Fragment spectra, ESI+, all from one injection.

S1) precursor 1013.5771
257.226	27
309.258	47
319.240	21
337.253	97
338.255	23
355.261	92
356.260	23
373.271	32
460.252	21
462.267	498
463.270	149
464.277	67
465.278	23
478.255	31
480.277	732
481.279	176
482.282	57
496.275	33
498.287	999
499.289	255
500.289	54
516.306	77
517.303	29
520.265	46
Best ion formula, uncertain: C52H89N2O13S2+. This ion alone may not settle the call. Eluted at 4.4 min.

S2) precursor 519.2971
126.022	224
145.100	115	C11H13+
147.116	135	C11H15+
148.004	443
159.116	149	C12H15+
175.150	129	C10H23S+
199.148	124	C15H19+
201.162	230	C15H21+
208.064	196
213.164	213	C16H21+
215.176	204
227.142	116	C16H19O+
227.179	167	C17H23+
241.196	169
253.192	183	C19H25+
319.238	123
337.249	160	C24H33O+
339.266	164	C24H35O+
349.289	224	C23H41S+
367.300	349	C23H43OS+
368.303	114
385.306	999
386.314	252
462.262	178
464.279	523
465.279	223
486.265	396
502.228	272
The ion is C26H47O8S+. Likely class: Steroids and steroid derivatives. A better scan would help confirm this. Eluted at 4.4 min.

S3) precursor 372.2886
119.083	419
133.099	229
145.101	290	C11H13+
147.117	246	C11H15+
157.101	336	C12H13+
159.117	326	C12H15+
171.113	279
183.118	300	C14H15+
183.168	242
185.130	547	C14H17+
197.130	255	C15H17+
199.148	760	C15H19+
209.134	720
211.145	440
213.164	763	C16H21+
223.148	412
225.164	423	C17H21+
227.142	538	C16H19O+
227.177	292	C17H23+
241.160	249	C17H21O+
293.208	471
295.240	245	C22H31+
319.241	595	C24H31+
337.254	999	C24H33O+
338.257	228
354.277	533	C24H36NO+
369.291	332
370.297	533
[M+H-2H2O]+ of C24H41NO4; best candidate, uncertain: CC(CCC(N)=O)C1CCC2C3C(O)CC4CC(O)CCC4(C)C3CC(O)C12C. Eluted at 4.6 min.
Ranked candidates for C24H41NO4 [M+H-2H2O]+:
- CC(CCC(N)=O)C1CCC2C3C(O)CC4CC(O)CCC4(C)C3CC(O)C12C (53%)
- other (47%)

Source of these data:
Source given for the study: animalia
MS platform: maXis
Preparation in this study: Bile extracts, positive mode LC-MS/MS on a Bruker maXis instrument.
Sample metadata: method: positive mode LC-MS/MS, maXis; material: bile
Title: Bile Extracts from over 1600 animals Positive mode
